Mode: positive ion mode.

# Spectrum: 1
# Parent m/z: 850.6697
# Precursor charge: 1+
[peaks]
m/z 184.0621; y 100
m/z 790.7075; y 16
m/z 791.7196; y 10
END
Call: Best ion formula, uncertain: C50H93NO7P+. A better scan would help confirm this. It comes off at 1381 s.

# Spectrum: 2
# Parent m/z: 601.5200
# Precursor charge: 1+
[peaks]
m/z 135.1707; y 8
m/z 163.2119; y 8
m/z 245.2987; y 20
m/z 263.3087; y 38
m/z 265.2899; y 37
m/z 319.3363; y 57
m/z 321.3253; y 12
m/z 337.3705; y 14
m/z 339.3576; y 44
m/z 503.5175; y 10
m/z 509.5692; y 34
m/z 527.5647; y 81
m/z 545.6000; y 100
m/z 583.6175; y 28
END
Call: Best ion formula, uncertain: C39H69O4+. A better scan would help confirm this. It comes off at 1348 s.

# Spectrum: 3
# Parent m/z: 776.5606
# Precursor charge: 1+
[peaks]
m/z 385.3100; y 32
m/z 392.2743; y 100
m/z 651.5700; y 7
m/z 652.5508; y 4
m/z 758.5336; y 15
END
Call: Best ion formula, uncertain: C45H79NO7P+. A better scan would help confirm this. It comes off at 1288 s.

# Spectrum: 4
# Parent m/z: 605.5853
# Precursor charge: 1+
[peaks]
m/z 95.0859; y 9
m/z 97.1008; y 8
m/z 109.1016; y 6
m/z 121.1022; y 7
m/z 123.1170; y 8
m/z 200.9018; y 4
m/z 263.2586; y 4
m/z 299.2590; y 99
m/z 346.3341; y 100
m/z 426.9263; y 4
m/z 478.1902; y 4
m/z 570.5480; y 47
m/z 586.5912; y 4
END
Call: Mass differences fit H2O + NH3 to 570.5480. By mass alone: 123.1170 C9H15+, 109.1016 C8H13+, 97.1008 C7H13+, 95.0859 C7H11+. It comes off at 1359 s.

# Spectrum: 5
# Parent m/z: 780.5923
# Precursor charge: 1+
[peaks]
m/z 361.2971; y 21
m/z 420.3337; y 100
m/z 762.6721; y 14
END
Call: Best ion formula, uncertain: C45H83NO7P+. It comes off at 1383 s.

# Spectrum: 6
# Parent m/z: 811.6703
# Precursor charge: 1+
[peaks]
m/z 184.0648; y 100
m/z 751.6471; y 10; id C45H88N2O4P+ (loss of C2H4O2)
m/z 752.6240; y 5
m/z 793.7393; y 21
END
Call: C47H92N2O6P+; most likely C47H91N2O6P as [M+H]+. No structure assigned. A better scan would help confirm this. Estimated probability 0.84. It comes off at 1345 s.

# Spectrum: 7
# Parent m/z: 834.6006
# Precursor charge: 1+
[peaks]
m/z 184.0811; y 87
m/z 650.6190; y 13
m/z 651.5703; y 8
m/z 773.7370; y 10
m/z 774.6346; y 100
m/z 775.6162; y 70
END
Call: Best ion formula, uncertain: C48H85NO8P+. A better scan would help confirm this. Some main peaks are unassigned, so the spectrum may be mixed. It comes off at 1198 s.

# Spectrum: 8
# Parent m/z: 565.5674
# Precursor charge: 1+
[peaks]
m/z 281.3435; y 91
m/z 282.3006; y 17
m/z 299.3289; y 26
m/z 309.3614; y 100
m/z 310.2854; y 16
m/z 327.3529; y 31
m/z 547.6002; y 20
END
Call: The ion is C36H73N2O2+. A better scan would help confirm this. Some main peaks are unassigned, so the spectrum may be mixed. It comes off at 1370 s.

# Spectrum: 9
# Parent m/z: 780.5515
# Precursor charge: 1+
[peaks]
m/z 146.9822; y 100; id C2H5NaO4P+
m/z 184.0739; y 5
m/z 465.2348; y 7
m/z 575.5053; y 51; id C37H67O4+
m/z 597.4863; y 92
m/z 721.4803; y 23; id C39H71NaO8P+ (loss of C3H9N)
m/z 780.5546; y 5; id C42H80NNaO8P+ (precursor)
END
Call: C42H80NNaO8P+; most likely C42H80NO8P as [M+Na]+. No structure assigned. Class: Glycerophospholipids. Estimated probability 0.83. It comes off at 1144 s.

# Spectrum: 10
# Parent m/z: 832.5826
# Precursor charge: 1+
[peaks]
m/z 146.9825; y 38; id C2H5NaO4P+
m/z 341.3064; y 7; id C21H41O3+
m/z 489.2392; y 4; id C25H39NaO6P+
m/z 627.5373; y 15; id C41H71O4+
m/z 649.5193; y 100
m/z 773.5117; y 15; id C43H75NaO8P+ (loss of C3H9N)
m/z 832.5853; y 4; id C46H84NNaO8P+ (precursor)
END
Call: A weak lead: PC 38:4, C46H84NO8P, [M+Na]+. Estimated probability 0.50. It comes off at 1238 s.

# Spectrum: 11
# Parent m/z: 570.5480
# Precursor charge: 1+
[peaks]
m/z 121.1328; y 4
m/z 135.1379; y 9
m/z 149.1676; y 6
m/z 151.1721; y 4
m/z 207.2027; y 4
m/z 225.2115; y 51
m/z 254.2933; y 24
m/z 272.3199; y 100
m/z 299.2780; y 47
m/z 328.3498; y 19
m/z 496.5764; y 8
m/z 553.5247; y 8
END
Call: Best ion formula, uncertain: C35H72NO4+. A better scan would help confirm this. It comes off at 1361 s.

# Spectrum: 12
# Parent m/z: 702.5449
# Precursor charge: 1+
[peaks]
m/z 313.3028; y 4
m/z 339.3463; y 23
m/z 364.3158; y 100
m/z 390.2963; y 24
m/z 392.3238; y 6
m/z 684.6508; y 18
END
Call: The ion is C39H77NO7P+. A better scan would help confirm this. It comes off at 1305 s.

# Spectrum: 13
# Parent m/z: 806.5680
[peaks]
m/z 146.9824; y 42; id C2H5NaO4P+
m/z 601.5213; y 24; id C39H69O4+
m/z 623.5036; y 100
m/z 747.4962; y 57; id C41H73NaO8P+ (loss of C3H9N)
m/z 806.5706; y 33; id C44H82NNaO8P+ (precursor)
END
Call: Likely the lipid PC 36:3 (C44H82NO8P, [M+Na]+). Estimated probability 0.83. It comes off at 1178 s.

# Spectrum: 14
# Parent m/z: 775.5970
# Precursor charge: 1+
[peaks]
m/z 146.9824; y 100
m/z 474.2990; y 6; id C24H45NO6P+
m/z 570.5496; y 48
m/z 571.5532; y 12
m/z 592.5314; y 69; id C37H70NO4+ (loss of C5H14NO4P)
m/z 593.5351; y 17
m/z 716.5246; y 21; id C39H75NO8P+ (loss of C3H9N)
m/z 717.5291; y 5
m/z 775.5984; y 7; id C42H84N2O8P+ (precursor)
END
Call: Best ion formula, uncertain: C42H84N2O8P+. A better scan would help confirm this. Estimated probability 0.80. It comes off at 1160 s.

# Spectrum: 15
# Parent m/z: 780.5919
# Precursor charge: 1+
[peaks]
m/z 389.3807; y 37
m/z 392.2571; y 100; id C19H39NO5P+
m/z 639.6027; y 4
m/z 762.6289; y 15
END
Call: Best ion formula, uncertain: C45H83NO7P+. It comes off at 1366 s.

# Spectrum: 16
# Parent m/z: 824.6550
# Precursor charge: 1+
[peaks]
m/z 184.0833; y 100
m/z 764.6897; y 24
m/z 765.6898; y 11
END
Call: Best ion formula, uncertain: C48H91NO7P+. A better scan would help confirm this. It comes off at 1375 s.

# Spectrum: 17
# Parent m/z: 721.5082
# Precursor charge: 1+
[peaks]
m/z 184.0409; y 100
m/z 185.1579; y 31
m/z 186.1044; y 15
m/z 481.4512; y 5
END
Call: Best ion formula, uncertain: C38H73O12+. A better scan would help confirm this. It comes off at 1275 s.

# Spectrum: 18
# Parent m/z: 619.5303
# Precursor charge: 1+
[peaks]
m/z 95.0856; y 33; id C7H11+
m/z 97.1013; y 21; id C7H13+
m/z 109.1014; y 27; id C8H13+
m/z 111.1171; y 12; id C8H15+
m/z 121.1016; y 18; id C9H13+
m/z 123.1172; y 18; id C9H15+
m/z 135.1173; y 20; id C10H15+
m/z 149.1331; y 15; id C11H17+
m/z 263.2381; y 13; id C18H31O+
m/z 509.4733; y 14; id C36H61O+ (loss of C3H10O4)
m/z 527.4844; y 80; id C36H63O2+ (loss of C3H8O3)
m/z 545.4949; y 75; id C36H65O3+ (loss of C3H6O2)
m/z 601.5211; y 53; id C39H69O4+ (loss of H2O)
m/z 619.5317; y 100; id C39H71O5+ (precursor)
END
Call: C39H71O5+; most likely C39H70O5 as [M+H]+. No structure assigned. Estimated probability 0.85. It comes off at 1352 s.

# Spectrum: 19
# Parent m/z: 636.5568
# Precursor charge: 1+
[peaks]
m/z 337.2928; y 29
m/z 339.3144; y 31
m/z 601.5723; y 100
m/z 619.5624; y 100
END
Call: Likely inorganic or metal-containing ion. Estimated probability 0.80. It comes off at 1347 s.

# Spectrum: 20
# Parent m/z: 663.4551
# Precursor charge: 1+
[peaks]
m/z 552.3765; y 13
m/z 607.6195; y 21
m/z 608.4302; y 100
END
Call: The ion is C42H64O4P+. A better scan would help confirm this. It comes off at 1276 s.

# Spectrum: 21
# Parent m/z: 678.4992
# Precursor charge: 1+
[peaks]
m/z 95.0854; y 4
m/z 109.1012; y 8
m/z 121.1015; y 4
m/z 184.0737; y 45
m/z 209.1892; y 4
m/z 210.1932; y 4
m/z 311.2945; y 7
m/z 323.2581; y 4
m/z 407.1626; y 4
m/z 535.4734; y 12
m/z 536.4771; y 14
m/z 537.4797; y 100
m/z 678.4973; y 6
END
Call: Best ion formula, uncertain: C36H71NO8P+. What was isolated is the M+2 isotope of that ion. Estimated probability 0.73. It comes off at 1084 s.

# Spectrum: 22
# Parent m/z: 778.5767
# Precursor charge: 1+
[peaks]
m/z 387.3668; y 30
m/z 392.3534; y 100; id C25H46NO2+
m/z 420.3837; y 9; id C27H50NO2+
m/z 653.6651; y 7
m/z 654.6411; y 5
m/z 734.6447; y 9
m/z 760.6637; y 18
END
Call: The ion is C45H81NO7P+. A better scan would help confirm this. Estimated probability 0.98. It comes off at 1344 s.

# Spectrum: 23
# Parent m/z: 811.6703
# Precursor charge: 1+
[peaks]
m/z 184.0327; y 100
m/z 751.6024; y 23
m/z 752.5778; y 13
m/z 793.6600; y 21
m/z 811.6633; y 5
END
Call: The ion is C47H92N2O6P+. A better scan would help confirm this. It comes off at 1355 s.

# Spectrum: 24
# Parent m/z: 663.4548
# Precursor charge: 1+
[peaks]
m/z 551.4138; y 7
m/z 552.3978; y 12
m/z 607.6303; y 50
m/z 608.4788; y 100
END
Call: The ion is C42H64O4P+. A better scan would help confirm this. It comes off at 1267 s.

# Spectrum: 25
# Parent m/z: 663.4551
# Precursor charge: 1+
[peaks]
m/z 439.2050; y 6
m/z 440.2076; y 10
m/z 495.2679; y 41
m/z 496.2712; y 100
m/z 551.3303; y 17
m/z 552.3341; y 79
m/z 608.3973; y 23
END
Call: [M+H]+ of C42H63O4P, probably Tris(2,4-di-tert-butylphenyl)phosphate, CC(C)(C)c1ccc(OP(=O)(Oc2ccc(C(C)(C)C)cc2C(C)(C)C)Oc2ccc(C(C)(C)C)cc2C(C)(C)C)c(C(C)(C)C)c1. It comes off at 1275 s.

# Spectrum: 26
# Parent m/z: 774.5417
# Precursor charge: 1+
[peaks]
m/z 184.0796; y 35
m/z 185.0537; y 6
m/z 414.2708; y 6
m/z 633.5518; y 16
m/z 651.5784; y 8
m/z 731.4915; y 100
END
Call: Best ion formula, uncertain: C43H78NNaO7P+. A better scan would help confirm this. It comes off at 1313 s.

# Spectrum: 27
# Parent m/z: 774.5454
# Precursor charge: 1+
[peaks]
m/z 184.0507; y 100
m/z 185.0477; y 18; id C11H7NO2+•
m/z 385.2725; y 19; id C18H42O6P+
m/z 390.2644; y 67; id C23H36NO4+
m/z 649.5598; y 11; id C44H73O3+ (loss of CH4NO4P)
m/z 650.5456; y 8
m/z 756.5275; y 14
END
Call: Best ion formula, uncertain: C45H77NO7P+. A better scan would help confirm this. Estimated probability 0.79. It comes off at 1193 s.

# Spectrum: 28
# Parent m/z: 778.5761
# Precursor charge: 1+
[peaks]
m/z 361.2777; y 7
m/z 387.2987; y 38
m/z 392.2817; y 100; id C23H38NO4+
m/z 418.2980; y 35; id C25H40NO4+
m/z 637.5677; y 7; id C40H78O3P+ (loss of C5H3NO4)
m/z 760.5840; y 20
END
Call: Best ion formula, uncertain: C45H81NO7P+. It comes off at 1316 s.

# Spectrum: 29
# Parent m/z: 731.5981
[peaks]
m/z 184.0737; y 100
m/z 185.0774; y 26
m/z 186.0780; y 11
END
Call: A weak lead: SM 36:2;O2, C41H81N2O6P, [M+H]+. What was isolated is the M+2 isotope of that ion. Estimated probability 0.61. It comes off at 1114 s.

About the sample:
Instrument: LTQ Velos ETD
Method: LC-MS/MS lipidomics positive mode
Run type: pooled QC
Dataset: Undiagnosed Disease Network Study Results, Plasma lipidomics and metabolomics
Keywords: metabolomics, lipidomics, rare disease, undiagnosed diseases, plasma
